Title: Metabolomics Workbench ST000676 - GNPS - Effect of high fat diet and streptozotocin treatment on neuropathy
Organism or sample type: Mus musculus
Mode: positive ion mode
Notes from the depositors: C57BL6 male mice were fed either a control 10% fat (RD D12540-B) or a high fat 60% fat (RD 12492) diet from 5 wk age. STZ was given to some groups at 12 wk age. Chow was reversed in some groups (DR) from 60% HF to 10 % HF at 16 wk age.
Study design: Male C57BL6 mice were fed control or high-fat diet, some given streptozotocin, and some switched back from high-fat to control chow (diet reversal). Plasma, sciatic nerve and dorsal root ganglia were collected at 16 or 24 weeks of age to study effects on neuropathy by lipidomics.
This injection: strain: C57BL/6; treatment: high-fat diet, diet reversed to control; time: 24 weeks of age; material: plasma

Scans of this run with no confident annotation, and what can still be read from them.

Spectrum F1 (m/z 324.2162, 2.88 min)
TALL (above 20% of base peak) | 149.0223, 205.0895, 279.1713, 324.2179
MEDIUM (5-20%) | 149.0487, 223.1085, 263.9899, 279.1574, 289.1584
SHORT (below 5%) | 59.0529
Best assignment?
Tentative composition C18H30NO4+. A better scan would help confirm this. Confidence 0.87.
Peak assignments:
  149.0223: C8H5O3+
  279.1574: C16H23O4+ loss of C2H7N
  324.2179: C18H30NO4+ (precursor)

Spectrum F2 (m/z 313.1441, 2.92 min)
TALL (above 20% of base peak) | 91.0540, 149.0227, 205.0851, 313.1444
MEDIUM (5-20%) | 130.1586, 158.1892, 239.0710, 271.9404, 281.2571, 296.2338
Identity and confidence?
Likely Benzyl butyl phthalate, CCCCOC(=O)c1ccccc1C(=O)OCc1ccccc1 or a close isomer (C19H20O4, [M+H]+). Class: Benzene and substituted derivatives. Confidence 0.70.
Peak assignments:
  91.0540: C7H7+
  149.0227: C8H5O3+
  205.0851: C12H13O3+
  239.0710: C15H11O3+ loss of C4H10O
  313.1444: C19H21O4+ (precursor)
Chance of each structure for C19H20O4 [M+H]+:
  0.70 Benzyl butyl phthalate, CCCCOC(=O)c1ccccc1C(=O)OCc1ccccc1
  0.30 none of these

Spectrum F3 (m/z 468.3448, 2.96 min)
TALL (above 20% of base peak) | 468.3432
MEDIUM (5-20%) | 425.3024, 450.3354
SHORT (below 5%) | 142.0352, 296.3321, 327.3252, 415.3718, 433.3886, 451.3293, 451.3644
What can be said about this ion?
Likely the lipid LPE O-18:0 (C23H50NO6P, [M+H]+). Confidence 0.72.
Peak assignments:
  296.3321: C20H42N+
  327.3252: C21H43O2+
  425.3024: C21H46O6P+ loss of C2H5N
  450.3354: C23H49NO5P+ loss of H2O
  468.3432: C23H51NO6P+ (precursor)

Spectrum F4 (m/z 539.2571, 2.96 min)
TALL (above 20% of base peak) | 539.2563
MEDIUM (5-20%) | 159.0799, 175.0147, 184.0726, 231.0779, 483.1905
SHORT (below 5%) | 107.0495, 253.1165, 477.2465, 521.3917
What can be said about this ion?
Mass differences fit C4H8 to 483.1905. Small ions: 107.0495 C7H7O+.

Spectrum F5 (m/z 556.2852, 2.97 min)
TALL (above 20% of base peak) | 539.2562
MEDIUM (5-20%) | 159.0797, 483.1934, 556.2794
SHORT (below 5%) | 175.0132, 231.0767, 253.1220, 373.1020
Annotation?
Mass differences fit NH3 to 539.2562. Candidate ion formulas, none certain: C24H43N3NaO10+, score 0.65; C33H38N3O5+, score 0.08. The first would be C24H43N3O10 as [M+Na]+. Assuming C24H43N3NaO10+: fragments: 539.2562 C24H40N2NaO10+, 483.1934 C20H32N2NaO10+, 159.0797 C11H11O+.

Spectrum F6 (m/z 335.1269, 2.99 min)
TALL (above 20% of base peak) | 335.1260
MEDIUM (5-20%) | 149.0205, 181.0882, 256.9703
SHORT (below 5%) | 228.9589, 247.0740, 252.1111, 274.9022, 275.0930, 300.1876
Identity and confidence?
Ion formula C19H20NaO4+; adduct and structure open. This ion alone may not settle the call.

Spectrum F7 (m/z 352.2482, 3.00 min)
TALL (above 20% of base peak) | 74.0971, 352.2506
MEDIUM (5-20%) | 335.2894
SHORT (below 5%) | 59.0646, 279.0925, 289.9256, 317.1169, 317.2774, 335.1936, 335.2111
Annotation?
Ion formula C20H34NO4+; adduct and structure open. A better scan would help confirm this. Confidence 0.95.
Peak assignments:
  74.0971: C4H12N+
  352.2506: C20H34NO4+ (precursor)

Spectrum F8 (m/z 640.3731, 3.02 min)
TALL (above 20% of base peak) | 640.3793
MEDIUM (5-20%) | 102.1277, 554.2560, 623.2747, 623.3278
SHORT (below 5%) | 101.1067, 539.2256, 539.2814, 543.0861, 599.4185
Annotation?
Small ions: 102.1277 C6H16N+, 101.1067 C5H13N2+.
